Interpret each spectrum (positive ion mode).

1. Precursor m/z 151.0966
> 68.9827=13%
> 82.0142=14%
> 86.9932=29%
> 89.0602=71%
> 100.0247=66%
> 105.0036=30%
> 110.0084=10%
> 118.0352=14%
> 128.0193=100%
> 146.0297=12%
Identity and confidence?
The ion is C6H15O4+. Some main peaks are unassigned, so the spectrum may be mixed. It comes off at 205 s.

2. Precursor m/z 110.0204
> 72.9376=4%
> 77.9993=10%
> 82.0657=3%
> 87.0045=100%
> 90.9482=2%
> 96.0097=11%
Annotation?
Likely magnesium adduct ion: MgC2H4N3O+. A better scan would help confirm this. Confidence 0.90. It comes off at 206 s.

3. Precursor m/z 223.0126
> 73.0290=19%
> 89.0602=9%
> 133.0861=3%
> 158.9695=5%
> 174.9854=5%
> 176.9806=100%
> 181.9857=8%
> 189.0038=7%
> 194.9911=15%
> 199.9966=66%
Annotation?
Reads as metal adduct ion. Confidence 0.66. It comes off at 208 s.

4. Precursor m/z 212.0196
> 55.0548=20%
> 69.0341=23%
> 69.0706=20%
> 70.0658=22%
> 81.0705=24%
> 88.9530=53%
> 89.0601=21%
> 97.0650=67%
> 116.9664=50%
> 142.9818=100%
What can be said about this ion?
Fragments with one fitting formula: 69.0341 C4H5O+. It comes off at 208 s.

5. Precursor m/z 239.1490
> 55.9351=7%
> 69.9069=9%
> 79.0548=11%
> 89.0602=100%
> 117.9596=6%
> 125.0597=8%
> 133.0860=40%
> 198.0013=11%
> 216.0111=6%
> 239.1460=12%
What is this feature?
Likely pentaethylene glycol, OCCOCCOCCOCCOCCO (C10H22O6, [M+H]+). Confidence 0.79. It comes off at 208 s.
Peak assignments: 133.0860 C6H13O3+; 125.0597 C7H9O2+; 89.0602 C4H9O2+; 79.0548 C6H7+
Possible structures for C10H22O6 [M+H]+ (probability): pentaethylene glycol, OCCOCCOCCOCCOCCO 79%; other 21%

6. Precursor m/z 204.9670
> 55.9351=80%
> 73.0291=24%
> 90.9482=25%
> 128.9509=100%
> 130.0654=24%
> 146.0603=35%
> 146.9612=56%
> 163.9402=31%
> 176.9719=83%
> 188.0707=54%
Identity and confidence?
Reads as inorganic or metal-containing ion. Confidence 0.80. It comes off at 209 s.

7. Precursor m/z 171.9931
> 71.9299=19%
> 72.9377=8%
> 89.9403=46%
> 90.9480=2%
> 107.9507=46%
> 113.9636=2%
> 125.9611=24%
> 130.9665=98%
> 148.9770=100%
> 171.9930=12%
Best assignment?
Reads as inorganic or metal-containing ion. Confidence 0.80. It comes off at 209 s.

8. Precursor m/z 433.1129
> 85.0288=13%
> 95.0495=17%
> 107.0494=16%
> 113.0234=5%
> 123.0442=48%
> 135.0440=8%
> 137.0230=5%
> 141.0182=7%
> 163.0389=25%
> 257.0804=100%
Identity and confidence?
The ion is C21H21O10+. Likely class: Isoflavonoids. Confidence 1.00. It comes off at 211 s.
Peak assignments: 163.0389 C9H7O3+; 141.0182 C6H5O4+; 137.0230 C7H5O3+; 135.0440 C8H7O2+; 123.0442 C7H7O2+; 113.0234 C5H5O3+; 107.0494 C7H7O+; 95.0495 C6H7O+; 85.0288 C4H5O2+

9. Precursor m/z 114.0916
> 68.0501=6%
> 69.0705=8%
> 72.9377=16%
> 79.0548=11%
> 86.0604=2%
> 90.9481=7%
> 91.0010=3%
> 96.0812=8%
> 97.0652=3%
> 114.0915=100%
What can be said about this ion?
Tentatively Caprolactam, OC1=NCCCCC1 (C6H11NO, [M+H]+). Confidence 0.68. It comes off at 211 s.
Peak assignments: 114.0915 precursor; 97.0652 C6H9O+; 96.0812 C6H10N+; 86.0604 C4H8NO+; 79.0548 C6H7+; 69.0705 C5H9+; 68.0501 C4H6N+
Possible structures (probability): Caprolactam, OC1=NCCCCC1 as [M+H]+ 68%; Aminocaproic acid, NCCCCCC(=O)O as [M+H-H2O]+ 4%; other 28%

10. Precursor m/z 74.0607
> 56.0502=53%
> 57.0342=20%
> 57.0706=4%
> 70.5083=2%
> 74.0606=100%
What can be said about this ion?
Tentative composition C3H8NO+. Confidence 0.89. It comes off at 211 s.
Peak assignments: 74.0606 precursor; 57.0342 C3H5O+; 56.0502 C3H6N+
Possible structures for C3H7NO [M+H]+ (probability): 2-aminoprop-2-en-1-ol, C=C(N)CO 15%; N-Methylacetamide, CNC(C)=O 11%; Propanamide, CCC(N)=O 9%; 3-aminoprop-2-en-1-ol, NC=CCO 8%; Aminoacetone, CC(=O)CN 7%; other 50%

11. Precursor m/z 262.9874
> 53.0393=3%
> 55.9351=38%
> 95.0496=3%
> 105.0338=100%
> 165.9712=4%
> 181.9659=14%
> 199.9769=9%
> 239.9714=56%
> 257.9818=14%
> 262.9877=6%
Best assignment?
Reads as inorganic or metal-containing ion. Confidence 0.80. It comes off at 212 s.

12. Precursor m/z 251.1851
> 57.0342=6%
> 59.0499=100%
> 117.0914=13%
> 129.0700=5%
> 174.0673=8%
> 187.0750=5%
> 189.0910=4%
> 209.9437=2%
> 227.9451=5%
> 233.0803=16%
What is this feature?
Tentatively Tetrapropylene glycol, CC(O)COC(C)COC(C)COC(C)CO (C12H26O5, [M+H]+). Likely class: Organooxygen compounds. Confidence 0.61. It comes off at 212 s.
Peak assignments: 117.0914 C6H13O2+; 59.0499 C3H7O+; 57.0342 C3H5O+
Possible structures for C12H26O5 [M+H]+ (probability): Tetrapropylene glycol, CC(O)COC(C)COC(C)COC(C)CO 61%; CC(O)COC(C)COCC(C)OCC(C)O 4%; CC(O)COCC(C)OC(C)COCC(C)O 3%; 1-[2-[2-(2-hydroxypropoxy)propoxy]propoxy]propan-2-ol, CC(O)COCC(C)OCC(C)OCC(C)O 3%; other 29%

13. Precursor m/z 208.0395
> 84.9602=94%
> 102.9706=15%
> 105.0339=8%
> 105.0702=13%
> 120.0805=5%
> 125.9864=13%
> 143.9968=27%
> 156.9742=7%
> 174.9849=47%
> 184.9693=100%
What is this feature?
Reads as inorganic or metal-containing ion. Confidence 0.80. It comes off at 212 s.

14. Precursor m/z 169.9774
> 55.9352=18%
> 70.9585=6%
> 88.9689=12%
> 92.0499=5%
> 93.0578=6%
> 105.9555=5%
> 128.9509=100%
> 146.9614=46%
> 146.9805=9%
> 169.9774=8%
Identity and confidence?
Reads as inorganic or metal-containing ion. Confidence 0.80. It comes off at 212 s.

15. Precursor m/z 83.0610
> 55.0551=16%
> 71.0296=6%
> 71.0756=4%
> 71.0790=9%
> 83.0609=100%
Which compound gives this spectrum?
Tentative composition C4H7N2+. It comes off at 213 s.

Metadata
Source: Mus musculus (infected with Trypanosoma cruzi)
Acquired on: Q Exactive
This injection: latitude and longitude as deposited: 35.19 N, 97.44 W; treatment: carnitine; health: acute Chagas disease; material: blood plasma; method: polar C18, positive mode, Q Exactive; extract: methanol (100%)
Title: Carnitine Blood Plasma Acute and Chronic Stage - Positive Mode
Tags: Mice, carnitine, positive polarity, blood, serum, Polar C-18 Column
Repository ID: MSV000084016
